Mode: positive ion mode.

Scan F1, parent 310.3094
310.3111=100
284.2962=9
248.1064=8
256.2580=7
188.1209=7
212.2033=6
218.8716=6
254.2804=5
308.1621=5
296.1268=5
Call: Best ion formula, uncertain: C20H40NO+. A better scan would help confirm this. tR 539 s.

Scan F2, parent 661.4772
351.2991=100 = C21H39N2O2+
369.3126=79 = C21H41N2O3+
352.2821=49
333.2882=43 = C21H37N2O+
563.5010=42
387.3208=24 = C21H43N2O4+
343.2064=21 = C25H27O+
237.2214=19 = C16H29O+
411.3573=14 = C24H47N2O3+
233.2260=13 = C17H29+
383.3293=13 = C27H43O+
366.2940=12
305.2994=10
347.2999=10
365.3150=9 = C22H41N2O2+
397.3434=8 = C23H45N2O3+
254.2427=8
647.5732=7
239.1128=7 = C9H19O7+
564.4950=7
251.2420=6
447.2815=6
Call: Best ion formula, uncertain: C38H65N2O7+. (p = 0.78). tR 539 s.

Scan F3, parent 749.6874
386.3386=100 = C24H45NNaO+
387.3436=40
605.5399=38 = C39H70N2NaO+
604.5404=14 = C40H71NNaO+
606.5416=8
563.5063=7
413.2643=5
354.3092=5
603.5344=4
326.2805=3
414.2668=3
747.6593=3
710.5518=3
746.5043=3
711.5396=3
747.4960=2
199.0596=2
327.2984=2
746.6632=2
364.3535=2
236.0845=2
401.3116=2
Call: Best ion formula, uncertain: C48H90N2NaO2+. A better scan would help confirm this. (p = 0.79). tR 555 s.

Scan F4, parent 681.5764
563.5028=100 = C36H67O4+
385.3043=91 = C21H41N2O4+
681.5794=57 = C40H77N2O6+ precursor
403.3139=42
564.5112=38
349.2881=27 = C26H37+
401.3368=26 = C22H45N2O4+
383.3325=23
679.5930=23
585.4868=22 = C38H65O4+
350.2771=22
477.3179=19
646.5544=19
679.4683=18
368.2850=17
339.3065=17
386.3042=16
402.3409=15
239.2374=14 = C16H31O+
586.4890=13
355.2849=13 = C21H39O4+
251.2358=12 = C17H31O+
Call: Best ion formula, uncertain: C40H77N2O6+. A better scan would help confirm this. (p = 0.80). tR 563 s.
Structure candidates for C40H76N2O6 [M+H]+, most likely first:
CCCCCCCCCCCCCC(CC(=O)NC(CCCN)C(=O)O)OC(=O)C(O)CCCCCCCCC1CC1CCCCCC: 0.11
CCCCCCCCCCCCCC(CC(=O)NC(CCCN)C(=O)O)OC(=O)CC(O)CCCCCCCC1CC1CCCCCC: 0.03
other: 0.86

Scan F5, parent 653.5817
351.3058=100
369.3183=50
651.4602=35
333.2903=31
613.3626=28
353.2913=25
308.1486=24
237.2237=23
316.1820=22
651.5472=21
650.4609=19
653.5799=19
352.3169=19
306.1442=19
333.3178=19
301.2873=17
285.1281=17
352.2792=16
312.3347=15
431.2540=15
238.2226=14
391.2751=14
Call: Best ion formula, uncertain: C39H77N2O5+. tR 564 s.

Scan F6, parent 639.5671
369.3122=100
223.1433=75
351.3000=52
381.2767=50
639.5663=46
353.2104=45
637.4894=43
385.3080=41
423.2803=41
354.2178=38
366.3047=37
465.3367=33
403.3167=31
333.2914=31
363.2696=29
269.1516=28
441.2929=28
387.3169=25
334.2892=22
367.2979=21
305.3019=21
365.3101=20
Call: Best ion formula, uncertain: C38H75N2O5+. tR 570 s.

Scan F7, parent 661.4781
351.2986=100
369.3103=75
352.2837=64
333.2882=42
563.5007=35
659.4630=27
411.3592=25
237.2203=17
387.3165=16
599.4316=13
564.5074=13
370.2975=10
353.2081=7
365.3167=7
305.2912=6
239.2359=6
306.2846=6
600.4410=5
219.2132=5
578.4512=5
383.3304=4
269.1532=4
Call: Best ion formula, uncertain: C36H70O8P+. Much of the strong signal is not assigned to this ion. tR 573 s.

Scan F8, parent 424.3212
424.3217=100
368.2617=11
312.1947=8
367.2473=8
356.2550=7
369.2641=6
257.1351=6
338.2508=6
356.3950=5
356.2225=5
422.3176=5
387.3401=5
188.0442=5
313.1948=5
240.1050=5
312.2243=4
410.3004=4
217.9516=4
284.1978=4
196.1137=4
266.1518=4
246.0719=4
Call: Best ion formula, uncertain: C28H42NO2+. A better scan would help confirm this. tR 577 s.

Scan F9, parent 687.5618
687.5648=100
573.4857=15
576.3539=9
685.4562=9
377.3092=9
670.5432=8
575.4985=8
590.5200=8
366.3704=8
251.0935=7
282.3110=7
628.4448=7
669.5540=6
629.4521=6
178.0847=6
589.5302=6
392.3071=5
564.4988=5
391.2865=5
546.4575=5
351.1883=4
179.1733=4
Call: Best ion formula, uncertain: C40H76N2NaO5+. This ion alone may not settle the call. tR 580 s.

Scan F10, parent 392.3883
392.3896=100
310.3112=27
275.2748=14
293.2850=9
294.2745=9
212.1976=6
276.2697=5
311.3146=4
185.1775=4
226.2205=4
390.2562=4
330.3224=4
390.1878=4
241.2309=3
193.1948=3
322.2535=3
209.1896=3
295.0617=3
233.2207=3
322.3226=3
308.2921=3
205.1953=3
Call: Best ion formula, uncertain: C26H50NO+. tR 586 s.

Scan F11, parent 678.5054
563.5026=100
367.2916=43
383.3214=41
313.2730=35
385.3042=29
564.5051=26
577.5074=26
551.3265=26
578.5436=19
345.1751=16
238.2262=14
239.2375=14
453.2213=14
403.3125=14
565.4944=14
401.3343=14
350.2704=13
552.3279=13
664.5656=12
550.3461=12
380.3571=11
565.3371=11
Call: Best ion formula, uncertain: C36H73NO8P+. A better scan would help confirm this. tR 589 s.

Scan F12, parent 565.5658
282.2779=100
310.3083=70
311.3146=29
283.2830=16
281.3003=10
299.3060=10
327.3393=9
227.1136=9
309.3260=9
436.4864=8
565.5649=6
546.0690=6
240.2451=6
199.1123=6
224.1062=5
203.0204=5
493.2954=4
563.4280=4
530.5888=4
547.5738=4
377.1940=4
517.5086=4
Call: Ion formula C36H73N2O2+; adduct and structure open. A better scan would help confirm this. tR 589 s.

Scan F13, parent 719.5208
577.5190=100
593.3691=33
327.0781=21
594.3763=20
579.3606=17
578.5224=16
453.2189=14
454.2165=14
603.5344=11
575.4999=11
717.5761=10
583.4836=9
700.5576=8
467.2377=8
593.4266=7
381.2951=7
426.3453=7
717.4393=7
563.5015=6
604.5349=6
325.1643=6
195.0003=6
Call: [M+H]+ of C39H75O9P; probably CCCCCCC=CCCCCCCCCCC(=O)OC(COC(=O)CCCCCCCCCCCCCCC)COP(=O)(O)OCCO or a near isomer. tR 589 s.

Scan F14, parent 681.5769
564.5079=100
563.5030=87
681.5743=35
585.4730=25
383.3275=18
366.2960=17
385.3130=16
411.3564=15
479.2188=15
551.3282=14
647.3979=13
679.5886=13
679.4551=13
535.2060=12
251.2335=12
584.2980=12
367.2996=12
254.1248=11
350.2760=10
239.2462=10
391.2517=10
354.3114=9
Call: Best ion formula, uncertain: C40H77N2O6+. A better scan would help confirm this. tR 604 s.

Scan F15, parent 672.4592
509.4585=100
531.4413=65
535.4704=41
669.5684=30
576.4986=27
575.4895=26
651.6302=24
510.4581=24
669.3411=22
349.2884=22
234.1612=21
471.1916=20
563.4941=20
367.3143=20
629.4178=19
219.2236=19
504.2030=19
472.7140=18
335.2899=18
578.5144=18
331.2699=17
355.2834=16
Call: Best ion formula, uncertain: C34H68NNaO8P+. This ion alone may not settle the call. tR 608 s.

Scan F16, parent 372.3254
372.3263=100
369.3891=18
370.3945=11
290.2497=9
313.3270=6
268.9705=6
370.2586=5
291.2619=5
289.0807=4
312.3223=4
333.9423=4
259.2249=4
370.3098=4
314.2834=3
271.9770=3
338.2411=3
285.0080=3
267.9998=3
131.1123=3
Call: Ion formula C25H42NO+; adduct and structure open. A better scan would help confirm this. tR 610 s.

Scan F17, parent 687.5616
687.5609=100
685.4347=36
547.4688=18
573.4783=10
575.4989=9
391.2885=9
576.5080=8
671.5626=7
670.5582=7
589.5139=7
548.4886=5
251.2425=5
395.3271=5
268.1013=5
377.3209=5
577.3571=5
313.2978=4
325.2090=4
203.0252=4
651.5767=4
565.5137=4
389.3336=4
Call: Best ion formula, uncertain: C40H76N2NaO5+. This ion alone may not settle the call. tR 610 s.

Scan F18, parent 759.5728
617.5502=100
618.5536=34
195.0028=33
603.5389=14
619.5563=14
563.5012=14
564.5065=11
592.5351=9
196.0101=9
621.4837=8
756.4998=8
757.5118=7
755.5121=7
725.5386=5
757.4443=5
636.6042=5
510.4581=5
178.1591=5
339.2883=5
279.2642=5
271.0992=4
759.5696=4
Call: Best ion formula, uncertain: C42H81NO8P+. Class: Glycerophospholipids. The selected precursor is its M+1 isotope peak. (p = 0.86). tR 618 s.

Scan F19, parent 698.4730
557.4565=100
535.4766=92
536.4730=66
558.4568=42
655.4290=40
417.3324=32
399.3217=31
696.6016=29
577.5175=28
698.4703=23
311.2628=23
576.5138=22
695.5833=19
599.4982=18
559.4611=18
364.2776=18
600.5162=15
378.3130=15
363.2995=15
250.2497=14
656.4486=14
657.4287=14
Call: Likely formula C36H70NO8P ([M+Na]+, ion C36H70NNaO8P+). tR 619 s.

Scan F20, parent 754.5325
563.5029=100
617.5459=52 = C38H74NaO4+
564.5046=49
613.5154=44 = C38H70NaO4+
195.0010=40
591.5345=38
592.5432=31
614.5145=18 = C39H68NO4+
278.0870=17
692.4780=16
377.3114=15
754.5388=14 = C40H78NNaO8P+ precursor
711.4904=14 = C38H73NaO8P+
611.4954=12
454.2175=12
327.0835=12
339.2881=11
711.5353=10
313.2736=10 = C19H37O3+
712.5095=9
565.5201=9 = C36H69O4+
692.5132=9
Call: Likely the lipid PE 35:1 (C40H78NO8P, [M+Na]+). This ion alone may not settle the call. (p = 0.74). tR 622 s.

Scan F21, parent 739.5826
308.1504=100 = C16H22NO5+
309.1521=18
290.1388=16 = C16H20NO4+
262.1407=12
719.5182=11
720.5226=10
244.1345=10
597.4827=10 = C34H65N2O6+
326.1577=8
280.1471=7
563.5079=5
234.1462=5
467.2238=5
306.1349=5
722.5586=4 = C42H76NO8+
251.0889=4
594.3862=4
603.5352=4
398.3930=4
579.3597=4
233.0801=3
195.0067=3
Call: Best ion formula, uncertain: C42H79N2O8+. (p = 0.54). tR 623 s.

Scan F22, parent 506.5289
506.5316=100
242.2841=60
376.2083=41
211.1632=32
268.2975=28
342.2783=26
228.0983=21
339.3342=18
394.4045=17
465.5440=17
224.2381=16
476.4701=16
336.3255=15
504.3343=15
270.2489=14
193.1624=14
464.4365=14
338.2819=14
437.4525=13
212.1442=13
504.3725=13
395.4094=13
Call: Best ion formula, uncertain: C34H68NO+. tR 624 s.

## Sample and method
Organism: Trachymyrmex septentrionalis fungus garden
Acquired on: maXis
This injection: extract: dichloromethane/methanol; method: C18 reversed phase, ESI, maXis Q-TOF; material: fungus garden
Project: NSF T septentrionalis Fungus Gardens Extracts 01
